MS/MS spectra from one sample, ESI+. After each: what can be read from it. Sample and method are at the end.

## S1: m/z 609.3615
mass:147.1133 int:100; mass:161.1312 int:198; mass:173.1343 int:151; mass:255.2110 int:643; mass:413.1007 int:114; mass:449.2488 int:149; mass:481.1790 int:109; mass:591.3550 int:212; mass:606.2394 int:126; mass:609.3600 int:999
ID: Tentative composition C33H53O10+. This scan alone may not settle the call. It comes off at 6.3 min.

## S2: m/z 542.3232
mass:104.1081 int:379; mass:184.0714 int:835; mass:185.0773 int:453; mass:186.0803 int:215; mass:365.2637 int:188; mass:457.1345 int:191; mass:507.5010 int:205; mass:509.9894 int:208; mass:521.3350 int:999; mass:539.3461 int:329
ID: Composition C28H49NO7P+; not identified further. This scan alone may not settle the call. It comes off at 5.6 min.

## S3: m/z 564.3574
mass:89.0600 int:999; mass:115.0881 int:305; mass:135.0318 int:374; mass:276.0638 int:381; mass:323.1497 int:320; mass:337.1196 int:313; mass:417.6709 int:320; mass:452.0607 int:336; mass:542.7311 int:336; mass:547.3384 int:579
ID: Composition C24H54NO13+; not identified further. This scan alone may not settle the call. It comes off at 2.6 min.

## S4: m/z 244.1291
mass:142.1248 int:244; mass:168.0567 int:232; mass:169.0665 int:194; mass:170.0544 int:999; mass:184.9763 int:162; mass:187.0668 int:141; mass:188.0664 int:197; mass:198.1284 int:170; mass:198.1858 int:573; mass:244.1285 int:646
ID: Mass differences fit C4H8 to 188.0664. It comes off at 3.0 min.

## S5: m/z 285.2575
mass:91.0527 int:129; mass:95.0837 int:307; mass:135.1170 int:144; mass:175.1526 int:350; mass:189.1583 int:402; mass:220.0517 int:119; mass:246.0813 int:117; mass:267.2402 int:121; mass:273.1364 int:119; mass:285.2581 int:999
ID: Tentative composition C21H33+. This scan alone may not settle the call. Some main peaks are unassigned, so the spectrum may be mixed. It comes off at 5.2 min.

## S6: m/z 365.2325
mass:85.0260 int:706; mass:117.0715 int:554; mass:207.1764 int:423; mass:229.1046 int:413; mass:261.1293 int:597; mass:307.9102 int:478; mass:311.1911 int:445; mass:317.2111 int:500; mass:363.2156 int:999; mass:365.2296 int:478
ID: Tentative composition C21H33O5+. This scan alone may not settle the call. Some main peaks are unassigned, so the spectrum may be mixed. It comes off at 5.3 min.

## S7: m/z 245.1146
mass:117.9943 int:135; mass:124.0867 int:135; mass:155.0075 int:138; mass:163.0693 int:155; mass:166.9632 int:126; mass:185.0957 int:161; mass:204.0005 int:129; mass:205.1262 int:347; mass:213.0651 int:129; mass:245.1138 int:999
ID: Tentative composition C13H18NaO3+. Another ion of the same compound would help confirm this. Some main peaks are unassigned, so the spectrum may be mixed. It comes off at 3.5 min.

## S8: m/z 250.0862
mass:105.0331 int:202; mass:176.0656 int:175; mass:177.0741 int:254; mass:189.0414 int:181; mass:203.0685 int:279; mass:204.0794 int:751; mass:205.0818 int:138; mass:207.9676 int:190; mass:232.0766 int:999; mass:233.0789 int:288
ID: Composition C16H12NO2+; not identified further. Some main peaks are unassigned, so the spectrum may be mixed. It comes off at 4.7 min.

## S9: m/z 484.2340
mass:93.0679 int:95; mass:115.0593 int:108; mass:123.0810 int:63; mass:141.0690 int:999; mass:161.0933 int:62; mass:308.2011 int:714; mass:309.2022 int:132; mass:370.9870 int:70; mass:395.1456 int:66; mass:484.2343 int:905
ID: Mass differences fit C6H8O6 to 308.2011. Low-mass fragments fit 141.0690 C11H9+. It comes off at 3.3 min.

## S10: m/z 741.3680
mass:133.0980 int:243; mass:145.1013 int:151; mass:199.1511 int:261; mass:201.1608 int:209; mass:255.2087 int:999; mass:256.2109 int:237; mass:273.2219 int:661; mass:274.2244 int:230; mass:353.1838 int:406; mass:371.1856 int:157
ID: Tentative composition C38H61O10S2+. Another ion of the same compound would help confirm this. It comes off at 4.7 min.

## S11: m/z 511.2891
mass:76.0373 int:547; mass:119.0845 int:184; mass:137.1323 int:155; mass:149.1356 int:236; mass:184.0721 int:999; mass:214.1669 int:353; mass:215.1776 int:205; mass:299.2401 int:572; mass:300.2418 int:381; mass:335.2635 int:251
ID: Low-mass fragments fit 137.1323 C10H17+, 119.0845 C9H11+. It comes off at 5.0 min.

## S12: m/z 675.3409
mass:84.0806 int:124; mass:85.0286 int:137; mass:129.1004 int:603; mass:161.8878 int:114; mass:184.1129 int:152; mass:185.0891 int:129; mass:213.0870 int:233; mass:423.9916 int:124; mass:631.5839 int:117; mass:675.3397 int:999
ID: Low-mass fragments fit 85.0286 C4H5O2+, 84.0806 C5H10N+. It comes off at 2.7 min.

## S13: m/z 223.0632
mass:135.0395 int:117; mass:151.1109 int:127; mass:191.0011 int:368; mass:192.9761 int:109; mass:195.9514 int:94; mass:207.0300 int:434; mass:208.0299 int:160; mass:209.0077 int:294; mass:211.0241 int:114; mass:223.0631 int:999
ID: Reads as siloxane background ion. This scan alone may not settle the call. (p = 0.93). It comes off at 4.9 min.

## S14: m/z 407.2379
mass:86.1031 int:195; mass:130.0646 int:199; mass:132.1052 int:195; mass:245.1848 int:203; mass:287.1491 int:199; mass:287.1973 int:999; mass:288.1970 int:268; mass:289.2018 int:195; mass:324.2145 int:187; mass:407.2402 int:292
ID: Mass differences fit C6H10O5 to 245.1848. Low-mass fragments fit 130.0646 C9H8N+. It comes off at 2.8 min.

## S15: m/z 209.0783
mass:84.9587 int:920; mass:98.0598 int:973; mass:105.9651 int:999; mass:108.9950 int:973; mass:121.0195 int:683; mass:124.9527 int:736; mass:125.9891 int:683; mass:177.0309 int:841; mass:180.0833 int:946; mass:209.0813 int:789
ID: Tentative composition C9H14NaO4+. Another ion of the same compound would help confirm this. Some main peaks are unassigned, so the spectrum may be mixed. It comes off at 2.1 min.

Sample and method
Sample origin: Homo sapiens
Mass spectrometer: maXis 4G
Preparation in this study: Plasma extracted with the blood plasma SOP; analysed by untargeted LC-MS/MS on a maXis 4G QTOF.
Material: blood plasma
Clinical group: liver cirrhosis
Study: Nobel twin study blood plasma
